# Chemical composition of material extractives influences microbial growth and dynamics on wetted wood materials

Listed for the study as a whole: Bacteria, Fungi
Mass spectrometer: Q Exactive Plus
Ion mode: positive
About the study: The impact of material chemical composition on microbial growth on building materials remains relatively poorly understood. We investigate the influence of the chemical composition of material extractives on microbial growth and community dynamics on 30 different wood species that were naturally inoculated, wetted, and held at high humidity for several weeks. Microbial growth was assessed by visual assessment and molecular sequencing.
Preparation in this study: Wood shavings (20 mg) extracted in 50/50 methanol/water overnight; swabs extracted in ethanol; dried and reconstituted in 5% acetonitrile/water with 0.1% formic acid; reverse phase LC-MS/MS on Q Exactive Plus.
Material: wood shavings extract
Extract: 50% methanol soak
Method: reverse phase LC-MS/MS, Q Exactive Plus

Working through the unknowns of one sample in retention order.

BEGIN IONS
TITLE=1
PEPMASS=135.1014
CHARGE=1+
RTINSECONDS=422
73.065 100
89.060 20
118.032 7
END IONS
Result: Likely 2-(2-Ethoxyethoxy)ethanol, CCOCCOCCO (C6H14O3, [M+H]+). Likely class: Organooxygen compounds.
Fragment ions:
73.065 C4H9O+ (piece *CCOCC)
89.060 C4H9O2+ (loss of C2H6O)
Chance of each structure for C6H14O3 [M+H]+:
2-(2-Ethoxyethoxy)ethanol, CCOCCOCCO 0.80
something else 0.20

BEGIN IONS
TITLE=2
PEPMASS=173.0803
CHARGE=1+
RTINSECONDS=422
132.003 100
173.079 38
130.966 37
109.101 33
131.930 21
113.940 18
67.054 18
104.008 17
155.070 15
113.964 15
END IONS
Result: Neutral losses: H2O to 155.070. Fragments with one fitting formula: 67.054 C5H7+.

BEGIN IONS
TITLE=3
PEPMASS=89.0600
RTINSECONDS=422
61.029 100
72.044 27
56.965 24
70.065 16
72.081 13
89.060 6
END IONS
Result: Neutral losses: C2H4 to 61.029. Fragments with one fitting formula: 61.029 C2H5O2+.

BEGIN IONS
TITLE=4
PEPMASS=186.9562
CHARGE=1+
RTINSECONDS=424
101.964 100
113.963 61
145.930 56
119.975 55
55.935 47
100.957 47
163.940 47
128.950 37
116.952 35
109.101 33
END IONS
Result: Reads as inorganic or metal-containing ion.

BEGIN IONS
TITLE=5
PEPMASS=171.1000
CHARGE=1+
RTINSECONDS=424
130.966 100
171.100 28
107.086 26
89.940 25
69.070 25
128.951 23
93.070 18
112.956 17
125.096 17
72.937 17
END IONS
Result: Composition C9H15O3+; not identified further. A better scan would help confirm this. Much of the strong signal is not assigned to this ion.

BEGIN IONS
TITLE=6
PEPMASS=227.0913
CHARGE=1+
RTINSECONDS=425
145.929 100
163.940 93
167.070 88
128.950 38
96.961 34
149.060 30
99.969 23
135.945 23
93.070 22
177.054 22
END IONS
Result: C11H15O5+; most likely C11H14O5 as [M+H]+. No structure assigned. Much of the strong signal is not assigned to this ion.

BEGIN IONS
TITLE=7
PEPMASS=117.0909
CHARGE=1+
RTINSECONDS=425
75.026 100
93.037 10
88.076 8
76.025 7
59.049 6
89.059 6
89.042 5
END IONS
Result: Ion formula probably C6H13O2+. A better scan would help confirm this. Much of the strong signal is not assigned to this ion.

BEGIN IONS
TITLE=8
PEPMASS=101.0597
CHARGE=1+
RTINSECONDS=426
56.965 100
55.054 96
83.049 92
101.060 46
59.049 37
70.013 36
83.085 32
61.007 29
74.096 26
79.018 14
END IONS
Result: C5H9O2+; most likely C5H8O2 as [M+H]+. No structure assigned.

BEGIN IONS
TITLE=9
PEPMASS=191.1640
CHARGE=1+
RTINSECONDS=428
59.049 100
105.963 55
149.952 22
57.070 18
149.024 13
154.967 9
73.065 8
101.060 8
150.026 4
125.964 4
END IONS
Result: C10H23O3+; most likely C10H22O3 as [M+H]+. No structure assigned. Likely class: Organooxygen compounds.
Fragment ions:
57.070 C4H9+ (loss of C6H14O3)
59.049 C3H7O+ (loss of C7H16O2)
73.065 C4H9O+ (loss of C6H14O2)
101.060 C5H9O2+ (loss of C5H14O)
Chance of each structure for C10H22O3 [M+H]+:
1-(1-butoxypropan-2-yloxy)propan-2-ol, CCCCOCC(C)OCC(C)O 0.18
2-(2-butoxypropoxy)propan-1-ol, CCCCOC(C)COC(C)CO 0.05
something else 0.77

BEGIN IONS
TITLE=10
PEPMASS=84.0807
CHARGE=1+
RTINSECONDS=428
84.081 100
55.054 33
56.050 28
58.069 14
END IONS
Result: C5H10N+; most likely C5H9N as [M+H]+. No structure assigned.
Fragment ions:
55.054 C4H7+ (loss of CH3N)
56.050 C3H6N+ (loss of C2H4)
84.081 C5H10N+ (precursor)
Chance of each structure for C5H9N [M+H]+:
2-methyl-1-azabicyclo[1.1.1]pentane, CC1C2CN1C2 0.37
1,2,3,6-Tetrahydropyridine, C1=CCNCC1 0.15
2-propan-2-ylideneaziridine, CC(C)=C1CN1 0.09
1-Piperideine, C1=NCCCC1 0.09
something else 0.30

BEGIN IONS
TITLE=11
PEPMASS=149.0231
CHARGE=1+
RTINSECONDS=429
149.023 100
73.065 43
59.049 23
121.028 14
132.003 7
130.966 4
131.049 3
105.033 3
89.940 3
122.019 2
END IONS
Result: Ion formula probably C8H5O3+. A better scan would help confirm this.

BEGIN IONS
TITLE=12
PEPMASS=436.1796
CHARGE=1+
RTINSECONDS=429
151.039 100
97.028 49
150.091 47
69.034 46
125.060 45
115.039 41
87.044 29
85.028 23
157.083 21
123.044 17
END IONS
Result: Ion formula probably C18H30NO11+.
Fragment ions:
69.034 C4H5O+
85.028 C4H5O2+
87.044 C4H7O2+
97.028 C5H5O2+
115.039 C5H7O3+
123.044 C7H7O2+
125.060 C7H9O2+
150.091 C9H12NO+
151.039 C8H7O3+

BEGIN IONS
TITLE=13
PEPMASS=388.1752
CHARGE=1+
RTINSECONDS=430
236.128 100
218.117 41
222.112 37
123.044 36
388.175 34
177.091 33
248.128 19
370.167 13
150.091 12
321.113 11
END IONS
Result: C21H26NO6+; most likely C21H25NO6 as [M+H]+. No structure assigned.
Fragment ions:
123.044 C7H7O2+
150.091 C9H12NO+
177.091 C11H13O2+
218.117 C13H16NO2+ (loss of C8H10O4)
222.112 C12H16NO3+ (loss of C9H10O3)
236.128 C13H18NO3+ (loss of C8H8O3)
248.128 C14H18NO3+ (loss of C7H8O3)
321.113 C20H17O4+ (loss of CH9NO2)
370.167 C21H24NO5+ (loss of H2O)
388.175 C21H26NO6+ (precursor)

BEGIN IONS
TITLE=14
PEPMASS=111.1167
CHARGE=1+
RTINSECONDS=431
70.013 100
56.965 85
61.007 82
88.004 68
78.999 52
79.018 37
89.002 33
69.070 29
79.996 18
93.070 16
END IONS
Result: Ion formula probably C8H15+. May be an in-source fragment. Much of the strong signal is not assigned to this ion.

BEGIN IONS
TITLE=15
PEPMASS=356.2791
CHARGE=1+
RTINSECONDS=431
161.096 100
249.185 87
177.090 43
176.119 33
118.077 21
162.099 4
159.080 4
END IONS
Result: Tentatively 1,4-bis(2-tert-butylperoxypropan-2-yl)benzene, CC(C)(C)OOC(C)(C)c1ccc(C(C)(C)OOC(C)(C)C)cc1 (C20H34O4, [M+NH4]+).
Fragment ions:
159.080 C11H11O+ (loss of C9H27NO3)
161.096 C11H13O+ (loss of C9H25NO3)
177.090 C11H13O2+ (loss of C9H25NO2)
Chance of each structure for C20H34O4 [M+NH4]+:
1,4-bis(2-tert-butylperoxypropan-2-yl)benzene, CC(C)(C)OOC(C)(C)c1ccc(C(C)(C)OOC(C)(C)C)cc1 0.57
something else 0.43
